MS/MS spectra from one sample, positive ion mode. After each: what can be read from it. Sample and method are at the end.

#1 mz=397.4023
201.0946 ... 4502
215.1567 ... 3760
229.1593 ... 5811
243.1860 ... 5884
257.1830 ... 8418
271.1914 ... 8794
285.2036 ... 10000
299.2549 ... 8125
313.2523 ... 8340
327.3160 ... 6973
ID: Ion formula probably C26H53O2+. Much of the strong signal is not assigned to this ion. It comes off at 3655 s.

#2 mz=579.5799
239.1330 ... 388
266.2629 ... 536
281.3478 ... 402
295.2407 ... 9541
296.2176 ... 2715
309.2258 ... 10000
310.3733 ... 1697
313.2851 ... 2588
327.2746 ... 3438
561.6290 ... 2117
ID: The ion is C37H75N2O2+. This scan alone may not settle the call. Much of the strong signal is not assigned to this ion. It comes off at 3655 s.

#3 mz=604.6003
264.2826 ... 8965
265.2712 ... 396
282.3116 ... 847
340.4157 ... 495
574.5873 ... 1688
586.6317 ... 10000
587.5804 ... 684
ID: The ion is C40H78NO2+. This scan alone may not settle the call. It comes off at 3657 s.

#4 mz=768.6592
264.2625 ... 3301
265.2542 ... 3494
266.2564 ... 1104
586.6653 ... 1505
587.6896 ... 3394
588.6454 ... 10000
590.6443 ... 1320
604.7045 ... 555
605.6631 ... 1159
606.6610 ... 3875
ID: Ion formula probably C46H88NO7+. The selected precursor is its M+2 isotope peak. It comes off at 3661 s.

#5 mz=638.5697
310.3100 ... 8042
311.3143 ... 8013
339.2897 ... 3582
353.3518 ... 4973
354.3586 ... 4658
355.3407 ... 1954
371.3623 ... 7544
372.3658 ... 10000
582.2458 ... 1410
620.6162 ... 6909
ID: Ion formula probably C39H76NO5+. It comes off at 3675 s.

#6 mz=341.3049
95.0855 ... 1798 = C7H11+
97.1011 ... 883 = C7H13+
103.0753 ... 262 = C5H11O2+
109.1011 ... 1263 = C8H13+
111.1168 ... 465 = C8H15+
123.1167 ... 606 = C9H15+
137.1323 ... 295 = C10H17+
267.2678 ... 279 = C18H35O+
285.2783 ... 1227 = C18H37O2+
341.3043 ... 10000 = C21H41O3+ (precursor)
ID: Likely the lipid MG 18:0 (C21H42O4, [M+H-H2O]+). It comes off at 3682 s.

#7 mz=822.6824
630.6590 ... 555
642.6205 ... 10000 = C43H80NO2+
643.3729 ... 312
644.6191 ... 1045 = C39H82NO5+
660.6190 ... 4316 = C47H80O+•
ID: C49H92NO8+; most likely C49H91NO8 as [M+H]+. No structure assigned. This scan alone may not settle the call. It comes off at 3684 s.

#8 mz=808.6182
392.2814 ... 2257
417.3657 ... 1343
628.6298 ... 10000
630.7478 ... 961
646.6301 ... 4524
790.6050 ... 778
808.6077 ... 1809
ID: Ion formula probably C47H87NO7P+. This scan alone may not settle the call. It comes off at 3686 s.

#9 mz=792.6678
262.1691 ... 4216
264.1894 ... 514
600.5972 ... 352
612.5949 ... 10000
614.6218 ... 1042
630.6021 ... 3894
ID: The ion is C48H90NO7+. This scan alone may not settle the call. It comes off at 3694 s.

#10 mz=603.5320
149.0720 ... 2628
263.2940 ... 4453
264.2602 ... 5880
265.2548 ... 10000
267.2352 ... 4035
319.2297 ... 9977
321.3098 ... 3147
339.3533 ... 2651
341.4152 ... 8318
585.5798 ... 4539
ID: The ion is C39H71O4+. This scan alone may not settle the call. It comes off at 3701 s.

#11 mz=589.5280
95.0857 ... 747 = C7H11+
109.1009 ... 614 = C8H13+
263.2356 ... 881 = C18H31O+
266.2838 ... 10000 = C18H36N+
267.2870 ... 2147
340.3572 ... 847 = C22H46NO+
ID: Ion formula probably C37H69N2O3+. Another ion of the same compound would help confirm this. It comes off at 3709 s.

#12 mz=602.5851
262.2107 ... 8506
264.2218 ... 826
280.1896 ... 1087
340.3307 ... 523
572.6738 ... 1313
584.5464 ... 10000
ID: Likely inorganic or metal-containing ion. It comes off at 3720 s.

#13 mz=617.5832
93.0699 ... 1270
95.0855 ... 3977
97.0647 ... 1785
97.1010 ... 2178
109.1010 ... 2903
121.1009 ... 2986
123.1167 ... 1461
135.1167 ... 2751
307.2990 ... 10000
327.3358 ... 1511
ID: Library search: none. Formula candidates: C41H77O3+ (80% of fragment height). If right, neutral C41H76O3, [M+H]+. If C41H77O3+: assigned ions: 307.2990 C21H39O+, 135.1167 C10H15+, 123.1167 C9H15+, 121.1009 C9H13+, 109.1010 C8H13+, 97.1010 C7H13+, 97.0647 C6H9O+, 95.0855 C7H11+, 93.0699 C7H9+. It comes off at 3736 s.

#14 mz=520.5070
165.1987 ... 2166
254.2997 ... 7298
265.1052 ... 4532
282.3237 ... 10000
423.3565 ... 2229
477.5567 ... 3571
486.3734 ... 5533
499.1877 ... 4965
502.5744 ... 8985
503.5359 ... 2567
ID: The ion is C34H66NO2+. This scan alone may not settle the call. Much of the strong signal is not assigned to this ion. It comes off at 3742 s.

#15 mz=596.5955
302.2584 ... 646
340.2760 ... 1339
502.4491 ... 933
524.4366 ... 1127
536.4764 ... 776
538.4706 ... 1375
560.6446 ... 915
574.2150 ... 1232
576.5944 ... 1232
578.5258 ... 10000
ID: The ion is C38H78NO3+. This scan alone may not settle the call. Much of the strong signal is not assigned to this ion. It comes off at 3742 s.

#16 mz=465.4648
95.0855 ... 1528 = C7H11+
97.1011 ... 1340 = C7H13+
103.0753 ... 386 = C5H11O2+
109.1010 ... 1215 = C8H13+
111.1167 ... 731 = C8H15+
123.1167 ... 773 = C9H15+
135.1166 ... 381 = C10H15+
137.1322 ... 424 = C10H17+
411.4189 ... 5366 = C27H55O2+
465.4658 ... 10000 = C31H61O2+ (precursor)
ID: Ion formula probably C31H61O2+. Another ion of the same compound would help confirm this. It comes off at 3745 s.

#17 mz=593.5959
309.3267 ... 2839 = C20H41N2+
310.3104 ... 10000 = C20H40NO+
327.3369 ... 4714 = C20H43N2O+
ID: [M+H]+ of C38H76N2O2; probably CCCCCCCCCCCCCCCCCC(=O)NCCNC(=O)CCCCCCCCCCCCCCCCC or a near isomer. Likely class: Fatty Acyls. It comes off at 3752 s.
Ranked candidates for C38H76N2O2 [M+H]+: 75% CCCCCCCCCCCCCCCCCC(=O)NCCNC(=O)CCCCCCCCCCCCCCCCC; 25% something else

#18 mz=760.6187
184.0131 ... 2247
368.2798 ... 437 = C21H38NO4+
390.3068 ... 695
391.2560 ... 1074
392.2921 ... 1410 = C20H43NO4P+
393.2859 ... 1219
394.2637 ... 677
421.3163 ... 356
619.5897 ... 10000
742.6343 ... 961
ID: Ion formula probably C43H87NO7P+. It comes off at 3753 s.

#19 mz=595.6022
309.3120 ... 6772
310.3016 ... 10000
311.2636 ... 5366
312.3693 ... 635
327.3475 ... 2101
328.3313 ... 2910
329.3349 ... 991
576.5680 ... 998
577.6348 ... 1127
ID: Ion formula probably C38H77N2O2+. The selected precursor is its M+2 isotope peak. It comes off at 3756 s.

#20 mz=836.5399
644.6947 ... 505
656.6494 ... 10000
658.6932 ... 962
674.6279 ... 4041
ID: Ion formula probably C46H79NO10P+. This scan alone may not settle the call. Much of the strong signal is not assigned to this ion. It comes off at 3777 s.

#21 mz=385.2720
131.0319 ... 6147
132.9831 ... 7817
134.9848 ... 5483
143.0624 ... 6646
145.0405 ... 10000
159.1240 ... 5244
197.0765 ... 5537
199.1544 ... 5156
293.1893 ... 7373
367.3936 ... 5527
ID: The ion is C25H37O3+. This scan alone may not settle the call. Much of the strong signal is not assigned to this ion. It comes off at 3778 s.

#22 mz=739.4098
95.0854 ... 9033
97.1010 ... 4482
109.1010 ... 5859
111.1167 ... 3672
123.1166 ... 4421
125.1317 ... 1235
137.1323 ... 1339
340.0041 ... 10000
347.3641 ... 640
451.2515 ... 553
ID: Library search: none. No confident formula. Fragments with one fitting formula: 137.1323 C10H17+, 125.1317 C9H17+, 123.1166 C9H15+, 111.1167 C8H15+, 109.1010 C8H13+, 97.1010 C7H13+, 95.0854 C7H11+. It comes off at 3787 s.

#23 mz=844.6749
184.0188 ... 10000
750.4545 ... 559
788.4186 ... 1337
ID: The ion is C48H95NO8P+. This scan alone may not settle the call. It comes off at 3789 s.

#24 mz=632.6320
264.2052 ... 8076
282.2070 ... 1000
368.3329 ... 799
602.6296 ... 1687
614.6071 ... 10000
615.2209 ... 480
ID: The ion is C42H82NO2+. This scan alone may not settle the call. Much of the strong signal is not assigned to this ion. It comes off at 3793 s.

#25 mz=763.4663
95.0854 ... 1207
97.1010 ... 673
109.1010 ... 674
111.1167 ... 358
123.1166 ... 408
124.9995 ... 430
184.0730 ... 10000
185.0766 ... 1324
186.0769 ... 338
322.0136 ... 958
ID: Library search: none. No confident formula. Fragments with one fitting formula: 109.1010 C8H13+, 97.1010 C7H13+, 95.0854 C7H11+. It comes off at 3793 s.

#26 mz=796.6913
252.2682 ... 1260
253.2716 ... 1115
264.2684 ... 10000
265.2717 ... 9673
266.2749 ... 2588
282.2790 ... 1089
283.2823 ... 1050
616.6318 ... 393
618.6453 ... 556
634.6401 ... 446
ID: Ion formula probably C48H92NO7+. The selected precursor is its M+2 isotope peak. It comes off at 3794 s.

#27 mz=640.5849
182.9305 ... 575
264.2681 ... 10000 = C18H34N+
266.2827 ... 1899
284.2944 ... 3149 = C18H38NO+
292.2986 ... 1075 = C20H38N+
356.3519 ... 496 = C22H46NO2+
360.1234 ... 458
395.0951 ... 1698
604.5958 ... 538
622.6116 ... 4907
ID: Tentatively the lipid Cer 39:1;O4 (C39H77NO5, [M+H]+). It comes off at 3796 s.

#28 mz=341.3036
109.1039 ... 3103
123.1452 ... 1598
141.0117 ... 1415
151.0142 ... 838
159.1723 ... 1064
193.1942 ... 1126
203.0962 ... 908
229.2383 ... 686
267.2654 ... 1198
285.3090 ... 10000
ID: The ion is C21H41O3+. This scan alone may not settle the call. Much of the strong signal is not assigned to this ion. It comes off at 3797 s.

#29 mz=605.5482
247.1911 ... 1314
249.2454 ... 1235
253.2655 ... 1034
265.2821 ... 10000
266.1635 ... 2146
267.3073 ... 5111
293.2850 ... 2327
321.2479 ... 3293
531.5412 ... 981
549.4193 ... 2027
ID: Ion formula probably C39H73O4+. It comes off at 3799 s.

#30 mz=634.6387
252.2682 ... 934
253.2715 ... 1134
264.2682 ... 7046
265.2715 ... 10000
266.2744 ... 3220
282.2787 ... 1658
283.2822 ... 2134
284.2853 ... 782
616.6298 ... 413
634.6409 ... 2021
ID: Ion formula probably C42H82NO2+. The selected precursor is its M+2 isotope peak. It comes off at 3805 s.

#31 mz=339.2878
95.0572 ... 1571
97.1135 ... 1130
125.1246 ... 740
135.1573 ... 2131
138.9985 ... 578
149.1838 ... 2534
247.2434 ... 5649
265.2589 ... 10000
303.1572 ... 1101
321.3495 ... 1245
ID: The ion is C21H39O3+. This scan alone may not settle the call. Much of the strong signal is not assigned to this ion. It comes off at 3815 s.

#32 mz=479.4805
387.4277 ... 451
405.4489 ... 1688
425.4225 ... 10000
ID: Ion formula probably C32H63O2+. This scan alone may not settle the call. Much of the strong signal is not assigned to this ion. It comes off at 3818 s.

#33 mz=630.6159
252.2683 ... 1262 = C17H34N+
264.2683 ... 10000 = C18H34N+
282.2789 ... 2091 = C18H36NO+
ID: Tentatively the lipid Cer 42:2;O2 (C42H81NO3, [M+H-H2O]+). It comes off at 3820 s.

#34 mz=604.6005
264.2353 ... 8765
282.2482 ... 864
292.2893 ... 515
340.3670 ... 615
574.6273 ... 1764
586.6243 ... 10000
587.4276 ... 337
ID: Ion formula probably C40H78NO2+. This scan alone may not settle the call. Much of the strong signal is not assigned to this ion. It comes off at 3821 s.

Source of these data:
Organism or sample type: Mus musculus
Acquired on: LTQ Orbitrap Velos
Preparation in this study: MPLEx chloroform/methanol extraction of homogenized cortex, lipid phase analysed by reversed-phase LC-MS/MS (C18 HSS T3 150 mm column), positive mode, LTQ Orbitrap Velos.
Extract: MPLEx chloroform/methanol, lipid phase
Strain: C57BL/6J
Time: 6 days
Method: LC-MS/MS lipidomics, positive mode, C18 150 mm
Material: brain cortex
Treatment: wild-type West Nile virus
Data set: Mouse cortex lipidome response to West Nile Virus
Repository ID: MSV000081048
